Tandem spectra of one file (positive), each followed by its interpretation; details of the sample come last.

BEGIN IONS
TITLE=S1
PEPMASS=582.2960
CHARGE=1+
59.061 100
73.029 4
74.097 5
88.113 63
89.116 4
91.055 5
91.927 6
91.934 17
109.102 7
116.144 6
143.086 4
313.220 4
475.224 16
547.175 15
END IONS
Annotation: By mass alone: 116.144 C7H18N+, 109.102 C8H13+, 91.055 C7H7+, 88.113 C5H14N+, 59.061 C2H7N2+. RT 2.9 min.

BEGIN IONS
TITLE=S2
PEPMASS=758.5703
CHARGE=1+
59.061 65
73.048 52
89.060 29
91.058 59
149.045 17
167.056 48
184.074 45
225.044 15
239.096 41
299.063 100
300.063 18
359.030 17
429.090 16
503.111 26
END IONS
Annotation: Tentative composition C42H81NO8P+. RT 2.9 min.

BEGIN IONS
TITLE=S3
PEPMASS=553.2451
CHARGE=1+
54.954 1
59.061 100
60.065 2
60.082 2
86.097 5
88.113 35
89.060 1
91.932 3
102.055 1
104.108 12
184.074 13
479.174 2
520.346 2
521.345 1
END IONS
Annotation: By mass alone: 104.108 C5H14NO+, 88.113 C5H14N+, 86.097 C5H12N+, 59.061 C2H7N2+. RT 2.9 min.

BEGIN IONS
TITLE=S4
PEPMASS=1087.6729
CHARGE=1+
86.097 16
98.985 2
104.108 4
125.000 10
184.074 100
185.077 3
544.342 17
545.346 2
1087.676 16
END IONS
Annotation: Tentative composition C56H101N2O14P2+. RT 3.0 min.
Fragment ions: 86.097 C5H12N+; 125.000 C2H6O4P+; 1087.676 C56H101N2O14P2+ precursor

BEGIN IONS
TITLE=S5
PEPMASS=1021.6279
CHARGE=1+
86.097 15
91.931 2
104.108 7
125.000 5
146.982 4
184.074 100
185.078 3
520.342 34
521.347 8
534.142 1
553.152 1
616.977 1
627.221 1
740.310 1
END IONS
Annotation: By mass alone: 104.108 C5H14NO+, 86.097 C5H12N+. RT 3.2 min.

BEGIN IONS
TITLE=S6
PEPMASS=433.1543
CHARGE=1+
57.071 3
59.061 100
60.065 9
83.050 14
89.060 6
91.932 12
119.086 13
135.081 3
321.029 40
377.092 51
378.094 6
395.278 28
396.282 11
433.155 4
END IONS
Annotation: Neutral losses: C4H8 to 377.092. By mass alone: 119.086 C9H11+, 89.060 C4H9O2+, 59.061 C2H7N2+. RT 3.2 min.

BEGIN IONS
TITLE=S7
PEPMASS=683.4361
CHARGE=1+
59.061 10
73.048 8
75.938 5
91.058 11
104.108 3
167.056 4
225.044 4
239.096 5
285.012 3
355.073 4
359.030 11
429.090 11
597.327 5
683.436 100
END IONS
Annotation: Ion formula C35H64NaO11+; adduct and structure open. This ion alone may not settle the call. RT 3.2 min.

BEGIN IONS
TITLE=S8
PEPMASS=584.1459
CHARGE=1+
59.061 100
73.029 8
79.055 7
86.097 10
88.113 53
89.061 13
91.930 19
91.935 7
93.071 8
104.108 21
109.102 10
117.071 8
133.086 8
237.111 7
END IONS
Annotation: By mass alone: 117.071 C9H9+, 109.102 C8H13+, 104.108 C5H14NO+, 93.071 C7H9+, 89.061 C4H9O2+, 88.113 C5H14N+, 86.097 C5H12N+, 79.055 C6H7+, 73.029 C3H5O2+, 59.061 C2H7N2+. Often a marker: 104.108 (choline); isomers are possible. RT 3.2 min.

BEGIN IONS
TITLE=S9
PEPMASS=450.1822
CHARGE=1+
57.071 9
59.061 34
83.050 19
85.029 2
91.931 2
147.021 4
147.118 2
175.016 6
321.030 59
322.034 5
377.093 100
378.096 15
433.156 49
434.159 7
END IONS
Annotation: Ranked ion formulas (unconfirmed): C28H24N3O3+ (78% of fragment height); C20H28N5O5S+ (84% of fragment height). The first would be C28H23N3O3 as [M+H]+. Assuming C28H24N3O3+: fragment formulas: 433.156 C28H21N2O3+, 377.093 C24H13N2O3+, 83.050 C5H7O+, 59.061 C2H7N2+, 57.071 C4H9+. Neutral losses: NH3 to 433.156. RT 3.2 min.

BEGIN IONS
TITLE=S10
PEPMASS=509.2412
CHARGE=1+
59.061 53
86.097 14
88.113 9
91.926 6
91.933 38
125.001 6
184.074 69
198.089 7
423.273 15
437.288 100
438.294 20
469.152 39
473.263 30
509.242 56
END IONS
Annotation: By mass alone: 88.113 C5H14N+, 86.097 C5H12N+, 59.061 C2H7N2+. RT 3.3 min.

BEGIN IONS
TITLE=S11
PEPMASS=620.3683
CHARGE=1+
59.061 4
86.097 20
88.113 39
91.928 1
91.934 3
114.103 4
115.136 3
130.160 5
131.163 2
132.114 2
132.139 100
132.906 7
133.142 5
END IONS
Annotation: By mass alone: 132.139 C7H18NO+, 130.160 C8H20N+, 88.113 C5H14N+, 86.097 C5H12N+. RT 3.4 min.

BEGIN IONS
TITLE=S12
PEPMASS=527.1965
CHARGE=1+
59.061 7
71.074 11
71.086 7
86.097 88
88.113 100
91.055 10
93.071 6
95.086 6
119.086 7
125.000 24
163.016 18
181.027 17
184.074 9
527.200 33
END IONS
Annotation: Ranked ion formulas (unconfirmed): C32H28N2NaO4+ (92% of fragment height). By mass alone: 119.086 C9H11+, 95.086 C7H11+, 93.071 C7H9+, 91.055 C7H7+, 88.113 C5H14N+, 86.097 C5H12N+, 71.086 C5H11+, 59.061 C2H7N2+. RT 3.5 min.

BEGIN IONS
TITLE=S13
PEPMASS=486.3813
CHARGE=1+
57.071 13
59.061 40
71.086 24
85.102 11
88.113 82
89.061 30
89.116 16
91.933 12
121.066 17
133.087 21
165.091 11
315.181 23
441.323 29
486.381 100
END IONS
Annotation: Tentative composition C27H52NO6+. RT 3.5 min.
Fragment ions: 57.071 C4H9+; 71.086 C5H11+; 85.102 C6H13+; 121.066 C8H9O+; 165.091 C10H13O2+; 315.181 C16H27O6+; 441.323 C25H45O6+ (loss of C2H7N); 486.381 C27H52NO6+ precursor

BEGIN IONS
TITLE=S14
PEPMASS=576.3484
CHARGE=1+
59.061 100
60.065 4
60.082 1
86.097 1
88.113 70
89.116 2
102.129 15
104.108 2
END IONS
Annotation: By mass alone: 102.129 C6H16N+, 88.113 C5H14N+, 59.061 C2H7N2+. RT 3.5 min.

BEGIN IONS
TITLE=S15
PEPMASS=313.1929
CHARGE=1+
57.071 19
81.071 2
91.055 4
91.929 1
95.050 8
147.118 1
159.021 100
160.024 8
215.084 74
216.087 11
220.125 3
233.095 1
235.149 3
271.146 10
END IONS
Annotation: Ion C17H30O3P+, likely [M+H]+ of C17H29O3P; structure open. Class: Benzene and substituted derivatives. RT 3.6 min.
Fragment ions: 57.071 C4H9+; 159.021 C6H8O3P+; 215.084 C10H16O3P+ (loss of C7H14); 271.146 C14H24O3P+ (loss of C3H6)

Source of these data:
Species: Homo sapiens
MS platform: Q-Exactive
Preparation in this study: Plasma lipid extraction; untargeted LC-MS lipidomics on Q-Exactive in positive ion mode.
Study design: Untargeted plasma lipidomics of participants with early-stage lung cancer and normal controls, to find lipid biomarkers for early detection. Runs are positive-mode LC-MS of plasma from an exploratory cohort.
Method: positive mode LC-MS, Q-Exactive
Clinical group: early-stage lung cancer
Material: plasma
Dataset: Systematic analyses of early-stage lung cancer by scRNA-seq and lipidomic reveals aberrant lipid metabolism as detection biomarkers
